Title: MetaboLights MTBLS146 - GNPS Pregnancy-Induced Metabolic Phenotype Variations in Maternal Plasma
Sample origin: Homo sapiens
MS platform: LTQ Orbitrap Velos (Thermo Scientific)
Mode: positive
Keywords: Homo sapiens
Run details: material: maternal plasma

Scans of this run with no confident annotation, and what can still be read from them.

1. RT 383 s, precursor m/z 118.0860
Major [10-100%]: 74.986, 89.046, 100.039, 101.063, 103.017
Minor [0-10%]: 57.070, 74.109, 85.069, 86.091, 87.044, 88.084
The ion is C5H12NO2+. Some main peaks are unassigned, so the spectrum may be mixed.

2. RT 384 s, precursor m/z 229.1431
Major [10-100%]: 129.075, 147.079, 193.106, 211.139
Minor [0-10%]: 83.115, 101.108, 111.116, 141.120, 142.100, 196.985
Best ion formula, uncertain: C12H21O4+. A better scan would help confirm this. Some main peaks are unassigned, so the spectrum may be mixed.

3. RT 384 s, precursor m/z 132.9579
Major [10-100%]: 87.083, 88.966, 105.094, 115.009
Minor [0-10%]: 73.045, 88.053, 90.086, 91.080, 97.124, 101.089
Reads as inorganic or metal-containing ion. A better scan would help confirm this.

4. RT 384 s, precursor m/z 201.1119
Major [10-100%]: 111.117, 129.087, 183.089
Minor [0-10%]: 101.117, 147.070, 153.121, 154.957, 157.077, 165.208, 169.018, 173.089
Best ion formula, uncertain: C10H17O4+. A better scan would help confirm this. Some main peaks are unassigned, so the spectrum may be mixed.

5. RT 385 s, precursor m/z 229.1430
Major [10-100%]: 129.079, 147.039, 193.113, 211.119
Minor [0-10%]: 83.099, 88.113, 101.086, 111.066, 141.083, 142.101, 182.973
The ion is C12H21O4+. A better scan would help confirm this. Some main peaks are unassigned, so the spectrum may be mixed.

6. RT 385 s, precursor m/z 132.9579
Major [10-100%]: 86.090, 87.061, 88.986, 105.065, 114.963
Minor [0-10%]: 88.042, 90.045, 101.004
Reads as inorganic or metal-containing ion. A better scan would help confirm this.

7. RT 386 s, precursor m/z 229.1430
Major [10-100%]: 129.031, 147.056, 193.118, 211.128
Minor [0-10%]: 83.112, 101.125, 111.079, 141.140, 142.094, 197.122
Best ion formula, uncertain: C12H21O4+. A better scan would help confirm this. Some main peaks are unassigned, so the spectrum may be mixed.

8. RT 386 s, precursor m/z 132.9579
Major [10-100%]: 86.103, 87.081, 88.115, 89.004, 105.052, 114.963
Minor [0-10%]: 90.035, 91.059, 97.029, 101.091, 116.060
Reads as inorganic or metal-containing ion. A better scan would help confirm this.
